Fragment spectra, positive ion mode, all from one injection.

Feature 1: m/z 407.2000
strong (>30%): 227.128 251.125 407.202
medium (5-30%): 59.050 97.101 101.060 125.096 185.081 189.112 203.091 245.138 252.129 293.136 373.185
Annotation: Low-mass fragments fit 97.101 C7H13+, 59.050 C3H7O+. Ranked ion formulas (unconfirmed): C17H31N2O9+ (85% of fragment height). Observed at 2.7 min.

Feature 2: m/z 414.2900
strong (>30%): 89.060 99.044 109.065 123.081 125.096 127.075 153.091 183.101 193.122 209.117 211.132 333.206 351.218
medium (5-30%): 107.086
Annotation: Low-mass fragments fit 107.086 C8H11+, 89.060 C4H9O2+. Commonly read as 89.060 (polyethylene glycol unit), though other structures fit. Observed at 2.7 min.

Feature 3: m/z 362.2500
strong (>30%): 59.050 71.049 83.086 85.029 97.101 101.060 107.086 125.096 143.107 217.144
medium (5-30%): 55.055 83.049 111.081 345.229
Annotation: Low-mass fragments fit 107.086 C8H11+, 97.101 C7H13+, 85.029 C4H5O2+, 83.086 C6H11+, 59.050 C3H7O+, 55.055 C4H7+. Observed at 2.7 min.

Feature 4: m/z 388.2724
strong (>30%): 71.049 [C4H7O+] 83.086 [C6H11+] 89.060 [C4H9O2+] 95.085 [C7H11+] 99.044 [C5H7O2+] 107.085 [C8H11+] 111.081 [C7H11O+] 123.080 [C8H11O+] 125.096 [C8H13O+] 133.086 [C6H13O3+] 167.070 [C9H11O3+] 307.190 [C18H27O4+] 325.201 [C18H29O5+] 337.107
Annotation: Tentative composition C20H38NO6+. Confidence 0.59. Observed at 2.7 min.

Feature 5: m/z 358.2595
strong (>30%): 209.117 295.190 [C17H27O4+]
medium (5-30%): 95.086 [C7H11+] 99.044 [C5H7O2+] 107.086 [C8H11+] 109.065 [C7H9O+] 123.080 [C8H11O+] 127.112 [C8H15O+] 153.091 [C9H13O2+] 155.107 [C9H15O2+] 210.121 277.180 [C17H25O3+] 296.193 358.262 [precursor]
Annotation: C19H36NO5+; most likely C19H32O5 as [M+NH4]+. No structure assigned. This scan alone may not settle the call. Confidence 0.78. Observed at 2.8 min.

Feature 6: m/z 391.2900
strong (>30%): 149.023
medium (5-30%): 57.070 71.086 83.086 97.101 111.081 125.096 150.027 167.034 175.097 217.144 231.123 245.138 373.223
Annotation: Low-mass fragments fit 97.101 C7H13+, 83.086 C6H11+, 71.086 C5H11+, 57.070 C4H9+. Observed at 2.8 min.

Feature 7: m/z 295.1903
strong (>30%): 209.117 [C12H17O3+]
medium (5-30%): 69.034 [C4H5O+] 71.049 [C4H7O+] 95.086 [C7H11+] 121.101 [C9H13+] 125.060 [C7H9O2+] 127.112 [C8H15O+] 155.107 [C9H15O2+] 163.112 [C11H15O+] 181.122 [C11H17O2+] 191.107 [C12H15O2+] 210.121 277.180 [C17H25O3+] 295.189 [precursor]
Annotation: C17H27O4+; most likely C17H26O4 as [M+H]+. No structure assigned. Confidence 0.88. Observed at 2.8 min.

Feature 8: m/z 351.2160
strong (>30%): 351.215 [precursor]
medium (5-30%): 85.065 [C5H9O+] 93.070 [C7H9+] 95.086 [C7H11+] 99.044 [C5H7O2+] 109.065 [C7H9O+] 123.080 [C8H11O+] 125.096 [C8H13O+] 149.060 [C9H9O2+] 149.096 [C10H13O+] 173.081 [C8H13O4+] 333.205 [C20H29O4+]
weak (<5%): 155.071 [C8H11O3+] 183.102 [C10H15O3+]
Annotation: Tentative composition C20H31O5+. This scan alone may not settle the call. Confidence 0.84. Observed at 3.0 min.

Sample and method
Organism or sample type: Homo sapiens
Mass spectrometer: Q Exactive
Method: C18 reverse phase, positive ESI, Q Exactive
Time: day 1
Extract: ethanol-water (9:1)
Material: feces
